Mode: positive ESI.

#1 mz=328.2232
70.0650, 100 C4H8N+
72.0807, 37 C4H10N+
84.0807, 19 C5H10N+
86.0962, 42 C5H12N+
110.0713, 22 C5H8N3+
116.0704, 64 C5H10NO2+
129.1019, 13 C6H13N2O+
185.1649, 25 C10H21N2O+
213.1599, 19 C11H21N2O2+
328.2201, 25 precursor
Result: [M+H]+ of C16H29N3O4; a weak lead is Leu-Val-Pro, CC(C)CC(N)C(=O)NC(C(=O)N1CCCC1C(=O)O)C(C)C or something close to it. Class: Carboxylic acids and derivatives. Observed at 214 s.
Ranked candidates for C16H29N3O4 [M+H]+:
- 0.14 Ile-Val-Pro, CCC(C)C(N)C(=O)NC(C(=O)N1CCCC1C(=O)O)C(C)C
- 0.06 Leu-Val-Pro, CC(C)CC(N)C(=O)NC(C(=O)N1CCCC1C(=O)O)C(C)C
- 0.06 Val-Ile-Pro, CCC(C)C(NC(=O)C(N)C(C)C)C(=O)N1CCCC1C(=O)O
- 0.74 other

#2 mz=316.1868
69.0698, 16 C5H9+
72.0806, 44 C4H10N+
86.0963, 42 C5H12N+
121.1009, 20 C9H13+
139.1117, 16 C9H15O+
141.0654, 22 C6H9N2O2+
171.1486, 15 C9H19N2O+
203.1268, 29 C10H19O4+
298.1760, 30 C14H24N3O4+ (loss of H2O)
316.1856, 100 precursor
Result: Likely formula C14H25N3O5 ([M+H]+, ion C14H26N3O5+). This scan alone may not settle the call. Observed at 217 s.
Ranked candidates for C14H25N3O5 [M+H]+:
- 0.09 Ser-Pro-Ile, CCC(C)C(NC(=O)C1CCCN1C(=O)C(N)CO)C(=O)O
- 0.03 Ser-Pro-Leu, CC(C)CC(NC(=O)C1CCCN1C(=O)C(N)CO)C(=O)O
- 0.88 other

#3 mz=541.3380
84.0806, 15 C5H10N+
107.0489, 15 C7H7O+
112.1119, 32 C7H14N+
129.1385, 13 C7H17N2+
151.0751, 8 C9H11O2+
155.1175, 8 C8H15N2O+
163.0751, 18 C10H11O2+
191.0699, 93 C11H11O3+
248.1277, 11 C14H18NO3+
541.3375, 100 precursor
Result: Likely formula C30H44N4O5 ([M+H]+, ion C30H45N4O5+). Observed at 214 s.

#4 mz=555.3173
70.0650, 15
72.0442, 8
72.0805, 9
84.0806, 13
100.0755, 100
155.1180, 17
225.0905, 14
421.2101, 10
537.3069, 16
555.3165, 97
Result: Candidate ion formulas, none certain: C30H43N4O6+ (94% of fragment height). Mass differences fit H2O to 537.3069. By mass alone: 155.1180 C8H15N2O+, 100.0755 C5H10NO+, 84.0806 C5H10N+, 72.0805 C4H10N+, 72.0442 C3H6NO+, 70.0650 C4H8N+. Observed at 215 s.

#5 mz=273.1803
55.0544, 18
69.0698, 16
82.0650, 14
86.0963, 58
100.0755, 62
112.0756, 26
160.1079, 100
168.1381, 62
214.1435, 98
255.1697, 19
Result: Mass differences fit H2O to 255.1697. By mass alone: 168.1381 C10H18NO+, 112.0756 C6H10NO+, 100.0755 C5H10NO+, 86.0963 C5H12N+, 82.0650 C5H8N+, 69.0698 C5H9+, 55.0544 C4H7+. Observed at 219 s.

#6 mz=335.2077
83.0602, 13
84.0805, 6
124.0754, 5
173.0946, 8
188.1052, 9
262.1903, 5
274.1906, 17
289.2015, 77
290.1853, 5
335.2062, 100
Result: Candidate ion formulas, none certain: C17H27N4O3+ (97% of fragment height). If right, neutral C17H26N4O3, [M+H]+. Assuming C17H27N4O3+: fragments: 290.1853 C16H24N3O2+, 289.2015 C16H25N4O+, 274.1906 C16H24N3O+, 262.1903 C15H24N3O+, 124.0754 C7H10NO+, 84.0805 C5H10N+, 83.0602 C4H7N2+. Mass differences fit CH2O2 to 289.2015. Observed at 218 s.

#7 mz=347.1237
84.0806, 15 C5H10N+
193.0757, 19 C13H9N2+
195.0918, 13 C13H11N2+
211.0862, 45 C13H11N2O+
239.0807, 16 C14H11N2O2+
283.1067, 13 C16H15N2O3+ (loss of CH2O2 + H2O)
301.1178, 23 C16H17N2O4+ (loss of CH2O2)
311.1018, 32 C17H15N2O4+ (loss of 2 H2O)
329.1122, 48 C17H17N2O5+ (loss of H2O)
347.1230, 100 precursor
Result: Likely formula C17H18N2O6 ([M+H]+, ion C17H19N2O6+). Observed at 216 s.
Ranked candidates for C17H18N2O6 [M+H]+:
- 0.18 O=C(O)c1cc2c([nH]c3ccccc32)c(C(O)CC(O)C(O)CO)n1 (in silico)
- 0.82 other

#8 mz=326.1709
70.0651, 30 C4H8N+
71.0855, 14 C5H11+
83.0603, 7 C4H7N2+
84.0804, 6 C5H10N+
95.0601, 9 C5H7N2+
99.0802, 5 C6H11O+
110.0710, 27 C5H8N3+
262.1534, 9
280.1649, 79 C14H22N3O3+ (loss of CH2O2)
326.1698, 100 precursor
Result: Best ion formula, uncertain: C15H24N3O5+. This scan alone may not settle the call. Observed at 218 s.

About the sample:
Organism or sample type: Mus musculus
MS platform: Q Exactive
This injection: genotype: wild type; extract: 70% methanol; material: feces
Study: BAAT knockout mouse metabolome
Tags: Mouse, bile acid, BAAT
